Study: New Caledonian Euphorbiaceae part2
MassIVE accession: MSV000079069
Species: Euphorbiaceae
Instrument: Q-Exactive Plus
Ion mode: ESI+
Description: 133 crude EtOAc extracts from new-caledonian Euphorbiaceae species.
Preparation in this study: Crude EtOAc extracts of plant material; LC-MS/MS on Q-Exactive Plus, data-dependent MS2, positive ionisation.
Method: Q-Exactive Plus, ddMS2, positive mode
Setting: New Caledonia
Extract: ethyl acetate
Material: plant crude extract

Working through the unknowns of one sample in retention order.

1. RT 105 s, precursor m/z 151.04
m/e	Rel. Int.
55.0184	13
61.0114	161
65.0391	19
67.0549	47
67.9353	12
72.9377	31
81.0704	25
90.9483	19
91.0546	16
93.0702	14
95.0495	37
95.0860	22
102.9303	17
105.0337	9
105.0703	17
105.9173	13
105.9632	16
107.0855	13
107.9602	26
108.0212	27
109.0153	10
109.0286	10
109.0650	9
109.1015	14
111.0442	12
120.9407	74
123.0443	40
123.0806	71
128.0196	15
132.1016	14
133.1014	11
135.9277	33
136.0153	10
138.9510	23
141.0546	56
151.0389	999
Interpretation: Fragments with one fitting formula: 123.0443 C7H7O2+, 111.0442 C6H7O2+, 109.0286 C6H5O2+, 95.0495 C6H7O+, 91.0546 C7H7+, 65.0391 C5H5+, 55.0184 C3H3O+.

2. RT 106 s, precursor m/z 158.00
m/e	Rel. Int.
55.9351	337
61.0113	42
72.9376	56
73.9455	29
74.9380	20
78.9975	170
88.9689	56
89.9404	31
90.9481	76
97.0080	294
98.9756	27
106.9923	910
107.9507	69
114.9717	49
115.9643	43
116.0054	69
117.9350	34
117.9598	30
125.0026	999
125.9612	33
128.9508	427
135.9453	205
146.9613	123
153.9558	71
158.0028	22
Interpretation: Reads as inorganic or metal-containing ion.

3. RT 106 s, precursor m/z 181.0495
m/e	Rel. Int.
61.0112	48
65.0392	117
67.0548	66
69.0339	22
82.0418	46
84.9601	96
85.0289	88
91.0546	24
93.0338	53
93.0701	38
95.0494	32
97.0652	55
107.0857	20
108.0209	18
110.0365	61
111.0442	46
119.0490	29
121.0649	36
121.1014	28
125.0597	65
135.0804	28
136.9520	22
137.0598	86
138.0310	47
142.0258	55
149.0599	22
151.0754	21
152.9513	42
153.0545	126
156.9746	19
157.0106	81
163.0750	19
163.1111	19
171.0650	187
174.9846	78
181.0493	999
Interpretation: Fragments with one fitting formula: 153.0545 C8H9O3+, 125.0597 C7H9O2+, 121.0649 C8H9O+, 119.0490 C8H7O+, 111.0442 C6H7O2+, 97.0652 C6H9O+, 95.0494 C6H7O+, 93.0701 C7H9+, 93.0338 C6H5O+, 91.0546 C7H7+, 85.0289 C4H5O2+, 69.0339 C4H5O+, 67.0548 C5H7+, 65.0392 C5H5+.

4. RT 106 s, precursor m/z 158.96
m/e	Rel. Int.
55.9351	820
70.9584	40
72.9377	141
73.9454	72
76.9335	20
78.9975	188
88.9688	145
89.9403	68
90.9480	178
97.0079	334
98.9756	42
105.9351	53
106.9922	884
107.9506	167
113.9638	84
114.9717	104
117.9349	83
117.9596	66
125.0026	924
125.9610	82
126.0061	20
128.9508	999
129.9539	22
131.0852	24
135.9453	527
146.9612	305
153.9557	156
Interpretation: Reads as inorganic or metal-containing ion.

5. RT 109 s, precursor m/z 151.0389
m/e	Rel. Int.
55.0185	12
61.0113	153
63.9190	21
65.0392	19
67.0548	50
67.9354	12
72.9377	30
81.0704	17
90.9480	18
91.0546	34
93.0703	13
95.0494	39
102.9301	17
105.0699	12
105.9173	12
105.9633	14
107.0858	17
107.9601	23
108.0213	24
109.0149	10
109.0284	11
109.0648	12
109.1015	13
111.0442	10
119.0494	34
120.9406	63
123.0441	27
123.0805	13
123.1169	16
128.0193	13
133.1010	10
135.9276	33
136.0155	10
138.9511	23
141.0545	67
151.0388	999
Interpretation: Fragments with one fitting formula: 123.0441 C7H7O2+, 111.0442 C6H7O2+, 109.0284 C6H5O2+, 95.0494 C6H7O+, 91.0546 C7H7+, 67.0548 C5H7+, 65.0392 C5H5+, 55.0185 C3H3O+. Often a marker: 91.0546 (benzyl or tropylium); isomers are possible.

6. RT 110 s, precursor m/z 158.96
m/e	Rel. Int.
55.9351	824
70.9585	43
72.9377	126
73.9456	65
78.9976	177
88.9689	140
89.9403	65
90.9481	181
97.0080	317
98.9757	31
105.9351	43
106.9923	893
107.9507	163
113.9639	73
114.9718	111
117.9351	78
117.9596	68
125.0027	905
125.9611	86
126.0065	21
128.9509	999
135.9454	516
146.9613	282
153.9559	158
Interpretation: Reads as inorganic or metal-containing ion.

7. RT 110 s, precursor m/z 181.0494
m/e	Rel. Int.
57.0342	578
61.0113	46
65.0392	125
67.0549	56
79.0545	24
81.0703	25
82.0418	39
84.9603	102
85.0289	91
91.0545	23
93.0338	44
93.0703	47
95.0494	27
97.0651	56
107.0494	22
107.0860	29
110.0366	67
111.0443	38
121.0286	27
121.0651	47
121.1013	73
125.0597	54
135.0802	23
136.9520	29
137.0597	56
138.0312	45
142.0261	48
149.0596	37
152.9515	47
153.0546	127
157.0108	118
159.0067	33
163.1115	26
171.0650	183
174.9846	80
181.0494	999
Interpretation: Fragments with one fitting formula: 153.0546 C8H9O3+, 125.0597 C7H9O2+, 121.0651 C8H9O+, 111.0443 C6H7O2+, 97.0651 C6H9O+, 93.0703 C7H9+, 93.0338 C6H5O+, 85.0289 C4H5O2+, 67.0549 C5H7+, 65.0392 C5H5+.

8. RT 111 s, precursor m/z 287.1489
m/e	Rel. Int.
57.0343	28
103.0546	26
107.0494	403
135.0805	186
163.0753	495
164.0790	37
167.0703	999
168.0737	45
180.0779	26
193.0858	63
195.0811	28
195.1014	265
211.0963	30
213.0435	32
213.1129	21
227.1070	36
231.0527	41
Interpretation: Fragments with one fitting formula: 135.0805 C9H11O+, 107.0494 C7H7O+.
